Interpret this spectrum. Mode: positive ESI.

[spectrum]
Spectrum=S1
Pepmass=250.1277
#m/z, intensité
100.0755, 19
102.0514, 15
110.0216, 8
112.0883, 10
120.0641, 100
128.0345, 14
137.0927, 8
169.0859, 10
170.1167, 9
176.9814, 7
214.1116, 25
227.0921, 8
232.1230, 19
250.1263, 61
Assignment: Ion formula probably C10H20NO6+. tR 39 s.
Ranked candidates for C10H19NO6 [M+H]+: Conagenin, CC(O)C(C)C(O)C(=O)NC(C)(CO)C(=O)O (0.19) | none of these (0.81)
Peaks: m/z 250.1263 C10H20NO6+ (precursor) | m/z 170.1167 C9H16NO2+ (CH4O4 lost) | m/z 120.0641 C4H10NO3+ | m/z 100.0755 C5H10NO+

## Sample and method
Organism or sample type: Homo sapiens
Instrument: maXis
Study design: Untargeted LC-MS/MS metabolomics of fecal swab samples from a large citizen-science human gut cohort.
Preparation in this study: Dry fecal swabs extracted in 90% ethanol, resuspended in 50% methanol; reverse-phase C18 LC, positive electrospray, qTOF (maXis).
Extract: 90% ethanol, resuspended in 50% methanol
Material: feces
Clinical group: unhealthy (not otherwise specified)
Title: AmericanGut3K dataset
